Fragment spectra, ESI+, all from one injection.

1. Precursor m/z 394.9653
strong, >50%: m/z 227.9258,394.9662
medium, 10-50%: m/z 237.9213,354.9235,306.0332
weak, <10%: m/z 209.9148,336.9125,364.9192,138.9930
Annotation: Likely inorganic or metal-containing ion. RT = 43 s

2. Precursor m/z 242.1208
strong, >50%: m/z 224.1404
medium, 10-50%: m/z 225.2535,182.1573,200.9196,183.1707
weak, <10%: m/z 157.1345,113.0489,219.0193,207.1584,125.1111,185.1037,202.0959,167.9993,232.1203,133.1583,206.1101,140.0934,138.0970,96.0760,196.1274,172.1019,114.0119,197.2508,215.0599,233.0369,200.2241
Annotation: Tentative composition C12H20NO2S+. This scan alone may not settle the call. Much of the strong signal is not assigned to this ion. RT = 68 s

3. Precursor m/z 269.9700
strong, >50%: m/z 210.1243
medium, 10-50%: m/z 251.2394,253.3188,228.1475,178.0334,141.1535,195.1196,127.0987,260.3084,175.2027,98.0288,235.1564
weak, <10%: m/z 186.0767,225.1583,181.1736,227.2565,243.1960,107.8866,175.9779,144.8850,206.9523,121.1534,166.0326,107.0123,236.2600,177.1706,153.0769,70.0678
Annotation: Likely inorganic or metal-containing ion. This scan alone may not settle the call. RT = 58 s

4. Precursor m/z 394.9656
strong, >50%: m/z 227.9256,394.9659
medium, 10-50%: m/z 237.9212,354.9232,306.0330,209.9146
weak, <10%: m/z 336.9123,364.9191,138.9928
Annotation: Likely inorganic or metal-containing ion. RT = 82 s

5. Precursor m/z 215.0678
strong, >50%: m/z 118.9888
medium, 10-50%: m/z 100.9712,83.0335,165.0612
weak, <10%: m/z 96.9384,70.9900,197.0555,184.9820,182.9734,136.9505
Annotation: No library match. Formula candidates: C6H16O6P+ (28% of fragment height). RT = 144 s

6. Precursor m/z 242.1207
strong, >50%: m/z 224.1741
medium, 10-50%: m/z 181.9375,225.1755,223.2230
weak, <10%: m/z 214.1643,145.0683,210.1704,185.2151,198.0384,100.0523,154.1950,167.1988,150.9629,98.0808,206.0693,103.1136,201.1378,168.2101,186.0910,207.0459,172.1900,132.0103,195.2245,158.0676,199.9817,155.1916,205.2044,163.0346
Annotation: Tentative composition C12H20NO2S+. This scan alone may not settle the call. Much of the strong signal is not assigned to this ion. RT = 134 s

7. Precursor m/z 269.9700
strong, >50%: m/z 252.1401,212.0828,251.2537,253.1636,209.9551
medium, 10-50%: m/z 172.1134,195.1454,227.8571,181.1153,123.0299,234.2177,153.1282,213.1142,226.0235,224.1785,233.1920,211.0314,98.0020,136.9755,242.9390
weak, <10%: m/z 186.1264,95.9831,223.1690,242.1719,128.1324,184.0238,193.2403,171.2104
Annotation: Likely inorganic or metal-containing ion. This scan alone may not settle the call. RT = 115 s

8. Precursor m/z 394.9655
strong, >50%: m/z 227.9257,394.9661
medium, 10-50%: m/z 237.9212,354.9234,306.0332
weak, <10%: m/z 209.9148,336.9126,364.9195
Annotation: Likely inorganic or metal-containing ion. RT = 16 s

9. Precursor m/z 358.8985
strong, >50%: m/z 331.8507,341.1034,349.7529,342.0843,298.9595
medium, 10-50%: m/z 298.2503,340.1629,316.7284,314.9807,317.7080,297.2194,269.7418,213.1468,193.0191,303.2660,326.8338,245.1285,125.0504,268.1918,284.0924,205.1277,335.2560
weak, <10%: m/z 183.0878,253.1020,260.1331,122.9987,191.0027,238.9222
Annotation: Likely inorganic or metal-containing ion. This scan alone may not settle the call. RT = 90 s

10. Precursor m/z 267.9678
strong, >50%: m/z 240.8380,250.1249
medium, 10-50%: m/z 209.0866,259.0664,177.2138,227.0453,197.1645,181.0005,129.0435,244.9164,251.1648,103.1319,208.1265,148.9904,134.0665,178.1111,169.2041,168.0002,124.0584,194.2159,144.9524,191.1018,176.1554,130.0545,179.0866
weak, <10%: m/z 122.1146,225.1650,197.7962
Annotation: Likely inorganic or metal-containing ion. This scan alone may not settle the call. RT = 71 s

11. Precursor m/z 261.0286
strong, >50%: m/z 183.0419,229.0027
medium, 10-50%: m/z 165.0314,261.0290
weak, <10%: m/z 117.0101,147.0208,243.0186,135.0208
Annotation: Likely metal adduct ion. RT = 141 s

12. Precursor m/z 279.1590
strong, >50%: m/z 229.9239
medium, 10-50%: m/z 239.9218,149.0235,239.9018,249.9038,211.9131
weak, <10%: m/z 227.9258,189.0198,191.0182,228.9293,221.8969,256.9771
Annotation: Tentative composition C16H23O4+. Much of the strong signal is not assigned to this ion. RT = 110 s

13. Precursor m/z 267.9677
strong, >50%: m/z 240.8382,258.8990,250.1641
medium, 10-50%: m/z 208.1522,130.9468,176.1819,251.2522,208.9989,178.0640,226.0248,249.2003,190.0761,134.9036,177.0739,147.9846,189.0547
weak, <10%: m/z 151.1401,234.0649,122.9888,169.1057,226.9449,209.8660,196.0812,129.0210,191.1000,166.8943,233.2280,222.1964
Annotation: Likely inorganic or metal-containing ion. This scan alone may not settle the call. RT = 8 s

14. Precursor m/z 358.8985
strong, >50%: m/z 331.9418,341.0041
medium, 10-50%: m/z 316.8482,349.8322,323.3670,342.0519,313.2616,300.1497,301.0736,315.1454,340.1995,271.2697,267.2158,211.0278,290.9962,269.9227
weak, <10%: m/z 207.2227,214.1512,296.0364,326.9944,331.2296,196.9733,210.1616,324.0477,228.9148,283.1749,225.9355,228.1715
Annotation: Likely inorganic or metal-containing ion. This scan alone may not settle the call. RT = 15 s

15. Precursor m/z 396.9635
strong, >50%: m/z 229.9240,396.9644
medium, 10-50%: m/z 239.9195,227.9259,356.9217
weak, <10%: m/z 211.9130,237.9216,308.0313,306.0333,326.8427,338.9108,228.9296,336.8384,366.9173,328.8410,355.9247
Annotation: Likely inorganic or metal-containing ion. RT = 54 s

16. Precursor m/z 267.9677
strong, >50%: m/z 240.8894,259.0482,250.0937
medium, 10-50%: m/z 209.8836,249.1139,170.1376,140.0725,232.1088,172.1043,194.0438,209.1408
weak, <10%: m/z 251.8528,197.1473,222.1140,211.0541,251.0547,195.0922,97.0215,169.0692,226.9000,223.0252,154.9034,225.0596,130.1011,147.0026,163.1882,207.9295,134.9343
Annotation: Likely inorganic or metal-containing ion. This scan alone may not settle the call. RT = 43 s

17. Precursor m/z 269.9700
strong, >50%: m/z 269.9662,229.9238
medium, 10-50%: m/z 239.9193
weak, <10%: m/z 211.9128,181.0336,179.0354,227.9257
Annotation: Likely inorganic or metal-containing ion. RT = 21 s

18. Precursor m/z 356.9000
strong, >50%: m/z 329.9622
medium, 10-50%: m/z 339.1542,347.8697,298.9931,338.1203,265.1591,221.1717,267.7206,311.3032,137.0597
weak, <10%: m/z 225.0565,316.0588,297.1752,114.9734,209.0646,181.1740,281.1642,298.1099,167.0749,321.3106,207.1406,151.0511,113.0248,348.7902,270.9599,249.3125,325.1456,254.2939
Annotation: Likely inorganic or metal-containing ion. This scan alone may not settle the call. RT = 92 s

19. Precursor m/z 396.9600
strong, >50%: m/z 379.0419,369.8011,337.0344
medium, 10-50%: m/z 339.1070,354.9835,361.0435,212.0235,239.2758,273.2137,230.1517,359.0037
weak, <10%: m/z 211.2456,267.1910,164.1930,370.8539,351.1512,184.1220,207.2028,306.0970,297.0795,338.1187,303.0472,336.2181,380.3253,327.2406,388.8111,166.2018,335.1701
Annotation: Likely inorganic or metal-containing ion. This scan alone may not settle the call. RT = 18 s

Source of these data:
Acquired on: LTQ Velos ETD
Method: LC-MS/MS lipidomics positive mode
Run type: pooled QC
Study: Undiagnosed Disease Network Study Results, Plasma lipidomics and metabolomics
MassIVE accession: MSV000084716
